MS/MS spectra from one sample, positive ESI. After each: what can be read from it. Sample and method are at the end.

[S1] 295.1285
295.125 (25), 278.139 (25), 278.103 (12, C14H16NO5+), 277.153 (10), 277.117 (12), 263.139 (42), 250.144 (82), 249.123 (5), 232.097 (11, C13H14NO3+), 231.114 (17), 221.129 (15, C12H17N2O2+), 206.118 (5, C12H16NO2+), 189.103 (19, C11H13N2O+), 186.091 (11, C12H12NO+), 166.086 (55, C9H12NO2+ (piece *NC(Cc1ccccc1)C(=O)O)), 163.124 (8, C10H15N2+), 162.115 (8), 161.108 (4, C10H13N2+), 150.078 (9), 139.076 (4, C8H11O2+), 136.076 (8, C8H10NO+), 133.101 (4, C10H13+), 131.049 (6, C9H7O+), 130.050 (6, C5H8NO3+ (piece *C(=O)CCC(N)C(=O)O)), 124.076 (6, C7H10NO+), 120.081 (100, C8H10N+ phenylalanine immonium), 84.081 (11, C5H10N+), 84.045 (18, C4H6NO+)
Annotation: [M+H]+ of C14H18N2O5, probably Glutamylphenylalanine, NC(CCC(=O)NC(Cc1ccccc1)C(=O)O)C(=O)O. Likely class: Carboxylic acids and derivatives. tR 3.1 min.
Candidates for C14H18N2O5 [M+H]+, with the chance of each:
  78% Glutamylphenylalanine, NC(CCC(=O)NC(Cc1ccccc1)C(=O)O)C(=O)O
  22% not listed

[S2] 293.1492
293.150 (100, C15H21N2O4+ (precursor)), 276.124 (7, C15H18NO4+), 275.139 (23), 275.103 (7), 261.126 (3), 258.113 (2, C15H16NO3+), 257.127 (3), 248.128 (7), 247.143 (4), 247.109 (2, C13H15N2O3+), 231.149 (4, C14H19N2O+), 230.118 (3, C14H16NO2+), 229.122 (2), 187.112 (3, C13H15O+), 173.096 (2, C12H13O+), 159.117 (2, C12H15+), 152.070 (2, C8H10NO2+), 147.092 (3, C9H11N2+), 145.101 (3, C11H13+), 138.092 (3, C8H12NO+), 138.055 (2, C7H8NO2+), 136.076 (5, C8H10NO+), 125.060 (2, C7H9O2+), 124.076 (7, C7H10NO+), 122.060 (3, C7H8NO+), 109.065 (2, C7H9O+), 89.060 (11), 86.097 (2, C5H12N+)
Annotation: Composition C15H21N2O4+; not identified further. tR 3.1 min.

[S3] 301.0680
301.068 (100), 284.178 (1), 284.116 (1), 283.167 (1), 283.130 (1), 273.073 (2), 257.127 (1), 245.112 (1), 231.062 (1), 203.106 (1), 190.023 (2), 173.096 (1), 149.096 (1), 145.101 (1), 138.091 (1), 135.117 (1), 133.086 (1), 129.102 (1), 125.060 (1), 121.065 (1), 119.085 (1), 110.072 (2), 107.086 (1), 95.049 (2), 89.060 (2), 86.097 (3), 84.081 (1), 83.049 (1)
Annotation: Neutral losses: CO to 273.073. Small ions: 133.086 C6H13O3+, 129.102 C6H13N2O+, 125.060 C7H9O2+, 121.065 C8H9O+, 119.085 C9H11+, 110.072 C5H8N3+, 107.086 C8H11+, 95.049 C6H7O+, 89.060 C4H9O2+, 86.097 C5H12N+, 84.081 C5H10N+, 83.049 C5H7O+. No confident formula. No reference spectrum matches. tR 3.1 min.

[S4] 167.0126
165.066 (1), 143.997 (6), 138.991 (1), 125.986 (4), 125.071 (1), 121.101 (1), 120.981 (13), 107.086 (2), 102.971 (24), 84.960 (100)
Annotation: Likely inorganic or metal-containing ion. tR 3.1 min.

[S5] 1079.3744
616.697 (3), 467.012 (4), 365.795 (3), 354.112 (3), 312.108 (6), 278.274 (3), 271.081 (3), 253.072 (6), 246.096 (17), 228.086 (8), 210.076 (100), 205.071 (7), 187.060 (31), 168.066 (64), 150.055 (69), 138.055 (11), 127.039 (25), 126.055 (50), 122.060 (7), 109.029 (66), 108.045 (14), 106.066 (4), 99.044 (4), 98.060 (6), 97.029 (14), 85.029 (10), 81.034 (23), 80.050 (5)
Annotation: Small ions: 168.066 C8H10NO3+, 138.055 C7H8NO2+, 127.039 C6H7O3+, 126.055 C6H8NO2+, 122.060 C7H8NO+, 109.029 C6H5O2+, 108.045 C6H6NO+, 98.060 C5H8NO+, 97.029 C5H5O2+, 85.029 C4H5O2+, 81.034 C5H5O+. No confident formula. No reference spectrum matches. tR 3.2 min.

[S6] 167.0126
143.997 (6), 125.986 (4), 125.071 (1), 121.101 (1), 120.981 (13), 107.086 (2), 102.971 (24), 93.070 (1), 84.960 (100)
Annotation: Likely inorganic or metal-containing ion. tR 3.2 min.

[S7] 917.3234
612.213 (5, C24H38NO17+), 408.150 (3), 312.106 (4), 253.071 (5, C12H13O6+), 246.097 (16, C10H16NO6+), 228.087 (10, C10H14NO5+), 210.076 (100, C10H12NO4+), 205.070 (10, C8H13O6+), 204.087 (5, C8H14NO5+), 187.060 (33, C8H11O5+), 186.077 (3), 168.065 (73, C8H10NO3+), 150.055 (71, C8H8NO2+), 145.050 (4), 138.055 (19, C7H8NO2+), 127.039 (23, C6H7O3+), 126.055 (38, C6H8NO2+), 122.060 (7, C7H8NO+), 110.060 (4), 109.029 (68, C6H5O2+), 108.045 (15, C6H6NO+), 106.066 (3), 99.044 (5, C5H7O2+), 98.061 (6, C5H8NO+), 97.029 (13, C5H5O2+), 85.029 (10, C4H5O2+), 81.034 (27, C5H5O+), 80.050 (3)
Annotation: Ion C36H57N2O25+, likely [M+H]+ of C36H56N2O25; structure open. tR 3.3 min.

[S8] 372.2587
355.162 (4), 355.140 (2), 337.128 (6), 331.122 (3), 327.201 (62), 319.154 (4), 319.117 (5), 309.156 (7), 291.122 (4), 283.173 (3), 279.143 (12), 239.148 (5), 235.117 (6), 221.139 (2), 207.122 (4), 191.091 (6), 177.112 (18, C8H17O4+), 163.096 (4, C7H15O4+), 147.065 (14, C6H11O4+), 133.086 (78, C6H13O3+), 131.070 (5, C6H11O3+), 121.086 (3), 107.071 (3), 103.076 (11, C5H11O2+), 103.039 (100, C4H7O3+), 89.060 (84, C4H9O2+), 87.045 (14, C4H7O2+), 86.097 (4)
Annotation: Ion C16H38NO8+, likely [M+NH4]+ of C16H34O8; structure open. tR 3.3 min.
Candidates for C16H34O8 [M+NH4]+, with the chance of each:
  13% CCOCCOCCOCCOCCOCCOCCOCCO
  87% not listed

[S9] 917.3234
432.149 (3), 354.117 (4), 253.070 (5), 246.097 (17, C10H16NO6+), 228.086 (14, C10H14NO5+), 210.076 (100, C10H12NO4+), 205.071 (6, C8H13O6+), 204.087 (6, C8H14NO5+), 192.065 (3), 187.060 (39, C8H11O5+), 186.076 (5, C8H12NO4+), 168.065 (71, C8H10NO3+), 150.055 (80, C8H8NO2+), 138.055 (29, C7H8NO2+), 127.039 (24, C6H7O3+), 126.055 (49, C6H8NO2+), 122.060 (6, C7H8NO+), 110.061 (4), 109.029 (74, C6H5O2+), 108.045 (14, C6H6NO+), 106.066 (5, C7H8N+), 99.044 (8, C5H7O2+), 98.060 (6, C5H8NO+), 97.029 (15, C5H5O2+), 96.045 (3), 85.029 (11, C4H5O2+), 81.034 (28, C5H5O+), 80.050 (4, C5H6N+)
Annotation: Ion formula probably C36H57N2O25+. tR 3.4 min.

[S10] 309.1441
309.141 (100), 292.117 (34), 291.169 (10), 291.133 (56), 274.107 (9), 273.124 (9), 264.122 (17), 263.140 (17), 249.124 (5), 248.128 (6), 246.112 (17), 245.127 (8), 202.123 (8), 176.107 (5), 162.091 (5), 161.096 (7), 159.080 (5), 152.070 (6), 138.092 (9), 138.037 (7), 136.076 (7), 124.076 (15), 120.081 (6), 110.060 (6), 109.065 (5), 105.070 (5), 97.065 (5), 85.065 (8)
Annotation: Neutral losses: H2O + NH3 to 274.107, 2 H2O to 273.124, CH2O2 to 263.140. Small ions: 161.096 C11H13O+, 152.070 C8H10NO2+, 138.092 C8H12NO+, 136.076 C8H10NO+, 124.076 C7H10NO+, 120.081 C8H10N+, 110.060 C6H8NO+, 109.065 C7H9O+, 105.070 C8H9+, 97.065 C6H9O+, 85.065 C5H9O+. No confident formula. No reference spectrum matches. tR 3.4 min.

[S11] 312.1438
312.145 (100, C15H22NO6+ (precursor)), 295.125 (17), 294.171 (8), 294.134 (29, C15H20NO5+), 277.144 (7), 276.125 (8), 267.179 (10), 266.138 (79), 248.128 (30, C14H18NO3+), 220.133 (17, C13H18NO2+), 203.107 (12, C13H15O2+), 202.123 (16, C13H16NO+), 193.122 (19, C12H17O2+), 191.107 (8, C12H15O2+), 175.112 (17, C12H15O+), 161.096 (24, C11H13O+), 152.070 (13, C8H10NO2+), 147.117 (8, C11H15+), 145.101 (8, C11H13+), 133.101 (12, C10H13+), 133.086 (12, C6H13O3+), 126.055 (8, C6H8NO2+), 124.076 (9, C7H10NO+), 119.086 (9, C9H11+), 103.039 (12, C4H7O3+), 95.086 (15, C7H11+), 88.040 (10, C3H6NO2+), 80.050 (13, C5H6N+)
Annotation: Tentatively Domoic acid, CC(=CC=CC(C)C(=O)O)C1CNC(C(=O)O)C1CC(=O)O (C15H21NO6, [M+H]+). Likely class: Carboxylic acids and derivatives. tR 3.5 min.
Candidates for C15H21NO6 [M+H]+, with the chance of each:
  53% Domoic acid, CC(=CC=CC(C)C(=O)O)C1CNC(C(=O)O)C1CC(=O)O
  47% not listed

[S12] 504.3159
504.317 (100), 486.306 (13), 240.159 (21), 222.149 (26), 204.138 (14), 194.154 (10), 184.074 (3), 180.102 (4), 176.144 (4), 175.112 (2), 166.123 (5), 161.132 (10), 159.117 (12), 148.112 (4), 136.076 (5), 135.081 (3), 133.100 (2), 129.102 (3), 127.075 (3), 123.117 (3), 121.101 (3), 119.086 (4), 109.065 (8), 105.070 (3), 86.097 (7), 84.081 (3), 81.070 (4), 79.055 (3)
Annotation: Neutral losses: H2O to 486.306. Small ions: 166.123 C10H16NO+, 161.132 C12H17+, 159.117 C12H15+, 148.112 C10H14N+, 136.076 C8H10NO+, 135.081 C9H11O+, 129.102 C6H13N2O+, 123.117 C9H15+, 119.086 C9H11+, 109.065 C7H9O+, 105.070 C8H9+, 86.097 C5H12N+, 84.081 C5H10N+, 81.070 C6H9+, 79.055 C6H7+. No confident formula. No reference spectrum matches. tR 3.5 min.

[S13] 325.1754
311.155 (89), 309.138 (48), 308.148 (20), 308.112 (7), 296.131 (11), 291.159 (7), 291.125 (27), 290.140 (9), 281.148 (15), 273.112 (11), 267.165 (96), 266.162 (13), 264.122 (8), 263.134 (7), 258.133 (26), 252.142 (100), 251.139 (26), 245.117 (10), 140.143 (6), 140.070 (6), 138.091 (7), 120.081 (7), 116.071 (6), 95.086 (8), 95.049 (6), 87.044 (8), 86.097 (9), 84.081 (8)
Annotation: Ion formula probably C16H25N2O5+. This scan alone may not settle the call. Much of the strong signal is not assigned to this ion. tR 3.5 min.

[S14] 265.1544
265.155 (100, C14H21N2O3+ (precursor)), 248.128 (21, C14H18NO3+), 247.146 (21), 247.108 (6), 233.129 (6, C13H17N2O2+), 229.134 (4, C14H17N2O+), 220.132 (9), 205.123 (5, C13H17O2+), 187.112 (5, C13H15O+), 171.065 (24), 166.086 (8, C9H12NO2+), 159.117 (5, C12H15+), 149.133 (4, C11H17+), 149.108 (4, C9H13N2+), 147.117 (9, C11H15+), 145.101 (5, C11H13+), 133.101 (4, C10H13+), 131.086 (4, C10H11+), 124.076 (7, C7H10NO+), 121.101 (5, C9H13+), 120.081 (7, C8H10N+), 119.086 (4, C9H11+), 113.023 (10, C5H5O3+), 105.070 (4, C8H9+), 103.039 (5, C4H7O3+), 87.045 (5, C4H7O2+), 86.097 (4, C5H12N+), 81.070 (5, C6H9+)
Annotation: Ion formula probably C14H21N2O3+. tR 3.5 min.

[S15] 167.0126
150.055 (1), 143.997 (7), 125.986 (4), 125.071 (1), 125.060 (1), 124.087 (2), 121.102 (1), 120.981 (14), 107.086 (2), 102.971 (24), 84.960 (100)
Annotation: Likely inorganic or metal-containing ion. tR 3.5 min.

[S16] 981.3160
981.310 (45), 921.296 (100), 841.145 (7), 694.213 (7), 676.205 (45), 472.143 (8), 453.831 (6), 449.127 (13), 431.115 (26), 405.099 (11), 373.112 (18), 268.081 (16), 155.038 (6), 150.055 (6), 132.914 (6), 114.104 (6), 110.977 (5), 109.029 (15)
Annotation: Neutral losses: C2H4O2 to 921.296. Small ions: 109.029 C6H5O2+. No confident formula. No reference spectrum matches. tR 3.5 min.

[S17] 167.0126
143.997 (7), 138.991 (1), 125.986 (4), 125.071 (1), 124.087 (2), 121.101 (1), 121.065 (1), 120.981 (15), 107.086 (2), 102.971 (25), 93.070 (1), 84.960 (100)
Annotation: Likely inorganic or metal-containing ion. tR 3.6 min.

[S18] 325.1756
325.175 (100, C16H25N2O5+ (precursor)), 310.152 (18, C15H22N2O5+•), 308.151 (3, C16H22NO5+), 308.111 (4), 307.157 (3), 307.127 (6), 290.103 (3), 289.147 (2), 289.114 (2), 280.120 (2, C14H18NO5+), 279.134 (3, C14H19N2O4+), 266.162 (23, C14H22N2O3+•), 262.108 (2, C14H16NO4+), 261.122 (2), 251.139 (28, C13H19N2O3+), 243.138 (2), 209.118 (2, C12H17O3+), 176.107 (2, C11H14NO+), 173.097 (2, C12H13O+), 145.101 (1, C11H13+), 140.071 (2, C7H10NO2+), 138.091 (2, C8H12NO+), 133.102 (2, C10H13+), 124.076 (3, C7H10NO+), 122.061 (2, C7H8NO+), 101.042 (2), 95.050 (2, C6H7O+), 81.071 (2, C6H9+)
Annotation: Ion formula probably C16H25N2O5+. tR 3.6 min.

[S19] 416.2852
399.169 (3), 398.168 (3), 381.159 (6), 381.116 (4), 375.142 (6), 371.227 (45, C16H35O9+), 363.181 (3), 363.143 (6), 353.123 (2), 345.171 (3), 345.132 (4), 335.150 (3), 327.202 (4), 318.280 (3), 317.139 (4), 283.175 (5, C12H27O7+), 275.128 (3), 239.149 (4, C10H23O6+), 221.139 (4), 177.112 (26, C8H17O4+), 133.086 (90, C6H13O3+), 131.071 (4), 110.072 (3), 103.039 (7, C4H7O3+), 99.045 (2), 89.060 (100, C4H9O2+), 87.045 (7, C4H7O2+), 86.097 (8)
Annotation: Ion C18H42NO9+, likely [M+NH4]+ of C18H38O9; structure open. Likely class: Organooxygen compounds. tR 3.6 min.
Candidates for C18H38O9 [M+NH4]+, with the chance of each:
  41% 3,6,9,12,15,18,21,24-octaoxahexacosan-1-ol, CCOCCOCCOCCOCCOCCOCCOCCOCCO
  59% not listed

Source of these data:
Source given for the study: environmental samples
MS platform: Q Exactive
Preparation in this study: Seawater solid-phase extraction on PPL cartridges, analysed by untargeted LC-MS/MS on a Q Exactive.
Extract: PPL solid-phase extraction
Material: coastal sea water DOM
Dataset: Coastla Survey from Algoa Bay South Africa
